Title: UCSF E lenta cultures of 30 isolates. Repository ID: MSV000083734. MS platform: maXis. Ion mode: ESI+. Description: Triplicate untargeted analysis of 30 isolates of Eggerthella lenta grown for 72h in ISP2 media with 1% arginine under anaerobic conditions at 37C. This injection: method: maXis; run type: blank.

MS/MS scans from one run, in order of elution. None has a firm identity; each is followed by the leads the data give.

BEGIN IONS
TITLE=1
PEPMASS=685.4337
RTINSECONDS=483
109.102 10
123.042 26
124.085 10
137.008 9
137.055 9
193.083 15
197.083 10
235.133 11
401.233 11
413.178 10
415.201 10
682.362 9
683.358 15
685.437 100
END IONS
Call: Best ion formula, uncertain: C42H63NaO4P+. Another ion of the same compound would help confirm this.

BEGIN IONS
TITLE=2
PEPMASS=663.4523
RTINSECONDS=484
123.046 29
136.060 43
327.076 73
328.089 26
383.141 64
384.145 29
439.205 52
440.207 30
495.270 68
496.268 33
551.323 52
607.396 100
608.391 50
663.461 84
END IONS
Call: No formula scored well. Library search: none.

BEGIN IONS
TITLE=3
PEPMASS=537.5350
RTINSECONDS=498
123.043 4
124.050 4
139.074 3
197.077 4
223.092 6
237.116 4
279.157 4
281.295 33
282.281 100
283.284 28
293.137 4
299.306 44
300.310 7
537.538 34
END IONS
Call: Ion C34H69N2O2+, likely [M+H]+ of C34H68N2O2; structure open. This scan alone may not settle the call. Confidence 0.73.
Possible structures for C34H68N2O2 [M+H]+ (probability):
- 0.15 N-[2-(hexadecanoylamino)ethyl]hexadecanamide, CCCCCCCCCCCCCCCC(=O)NCCNC(=O)CCCCCCCCCCCCCCC
- 0.03 2-hexyl-N-[2-(2-hexyldecanoylamino)ethyl]decanamide, CCCCCCCCC(CCCCCC)C(=O)NCCNC(=O)C(CCCCCC)CCCCCCCC
- 0.82 none of these
Annotated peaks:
- 537.538 = precursor
- 299.306 = C18H39N2O+
- 282.281 = C18H36NO+
- 281.295 = C18H37N2+

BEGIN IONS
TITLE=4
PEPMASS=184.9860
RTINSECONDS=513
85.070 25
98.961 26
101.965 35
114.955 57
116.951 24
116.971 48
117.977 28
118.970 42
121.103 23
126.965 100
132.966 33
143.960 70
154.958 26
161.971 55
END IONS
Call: Likely inorganic or metal-containing ion. Confidence 0.65.

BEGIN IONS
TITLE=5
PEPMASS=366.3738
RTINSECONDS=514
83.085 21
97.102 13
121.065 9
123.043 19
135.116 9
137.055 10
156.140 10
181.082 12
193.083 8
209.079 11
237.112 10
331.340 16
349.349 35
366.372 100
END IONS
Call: Likely the lipid FA 24:1 amide (C24H47NO, [M+H]+).

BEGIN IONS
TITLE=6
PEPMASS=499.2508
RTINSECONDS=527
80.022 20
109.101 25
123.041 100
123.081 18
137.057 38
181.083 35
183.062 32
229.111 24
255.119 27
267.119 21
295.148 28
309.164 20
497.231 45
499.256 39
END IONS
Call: Small ions: 123.081 C8H11O+, 109.101 C8H13+. No formula scored well. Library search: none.

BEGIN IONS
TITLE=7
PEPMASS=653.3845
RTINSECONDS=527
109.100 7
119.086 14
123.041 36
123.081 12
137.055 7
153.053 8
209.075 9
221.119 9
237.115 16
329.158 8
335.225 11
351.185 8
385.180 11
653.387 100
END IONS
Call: Small ions: 119.086 C9H11+. No formula scored well. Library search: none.

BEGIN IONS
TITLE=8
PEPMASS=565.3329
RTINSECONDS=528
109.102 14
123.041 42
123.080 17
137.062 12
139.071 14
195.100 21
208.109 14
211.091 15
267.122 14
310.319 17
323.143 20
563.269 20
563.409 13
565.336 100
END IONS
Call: No formula scored well. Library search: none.

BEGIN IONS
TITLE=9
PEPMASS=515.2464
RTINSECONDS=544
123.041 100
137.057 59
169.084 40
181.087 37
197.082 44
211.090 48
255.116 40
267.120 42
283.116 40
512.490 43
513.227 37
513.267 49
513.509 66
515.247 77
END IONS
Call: Best ion formula, uncertain: C21H35N6O9+. This spectrum alone may not be enough to confirm it. Confidence 0.65.
Annotated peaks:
- 515.247 = precursor
- 283.116 = C10H15N6O4+
- 181.087 = C10H13O3+

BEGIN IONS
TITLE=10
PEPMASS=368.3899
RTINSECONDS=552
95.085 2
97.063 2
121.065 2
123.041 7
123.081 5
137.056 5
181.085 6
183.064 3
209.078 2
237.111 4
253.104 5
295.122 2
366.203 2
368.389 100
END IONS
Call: Small ions: 95.085 C7H11+. No formula scored well. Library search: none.

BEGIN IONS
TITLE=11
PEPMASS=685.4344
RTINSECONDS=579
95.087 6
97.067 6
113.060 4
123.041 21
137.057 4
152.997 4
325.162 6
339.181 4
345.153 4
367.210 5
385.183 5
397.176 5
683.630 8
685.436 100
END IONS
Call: The ion is C42H63NaO4P+. Another ion of the same compound would help confirm this.

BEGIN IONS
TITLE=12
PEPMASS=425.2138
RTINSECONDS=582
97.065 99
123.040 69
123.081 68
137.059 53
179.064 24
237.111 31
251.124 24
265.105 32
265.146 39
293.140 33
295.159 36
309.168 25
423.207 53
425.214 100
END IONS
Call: Small ions: 123.081 C8H11O+. No formula scored well. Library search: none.

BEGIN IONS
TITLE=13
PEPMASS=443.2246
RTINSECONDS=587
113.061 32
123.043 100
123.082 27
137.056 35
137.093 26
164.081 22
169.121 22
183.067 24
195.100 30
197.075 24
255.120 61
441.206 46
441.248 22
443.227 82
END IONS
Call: Small ions: 113.061 C6H9O2+. No formula scored well. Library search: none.

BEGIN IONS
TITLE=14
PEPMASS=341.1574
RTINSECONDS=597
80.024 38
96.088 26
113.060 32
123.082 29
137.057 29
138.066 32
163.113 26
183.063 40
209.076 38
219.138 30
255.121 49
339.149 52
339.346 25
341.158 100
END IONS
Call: Best ion formula, uncertain: C15H26NaO7+. This spectrum alone may not be enough to confirm it. Confidence 0.66.
Annotated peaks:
- 341.158 = precursor
- 255.121 = C11H20NaO5+
- 219.138 = C14H19O2+
- 183.063 = C7H12NaO4+
- 163.113 = C11H15O+
- 137.057 = C6H10NaO2+
- 123.082 = C8H11O+
- 113.060 = C6H9O2+

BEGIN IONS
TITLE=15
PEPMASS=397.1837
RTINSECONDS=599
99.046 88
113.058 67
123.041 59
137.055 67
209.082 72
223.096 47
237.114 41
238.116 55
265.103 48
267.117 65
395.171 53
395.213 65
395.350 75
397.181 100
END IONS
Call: No formula scored well. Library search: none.

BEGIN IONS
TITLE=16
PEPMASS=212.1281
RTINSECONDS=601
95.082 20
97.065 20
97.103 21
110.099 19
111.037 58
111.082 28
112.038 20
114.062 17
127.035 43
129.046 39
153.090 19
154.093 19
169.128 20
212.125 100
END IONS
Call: Small ions: 111.082 C7H11O+, 97.065 C6H9O+. No formula scored well. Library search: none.
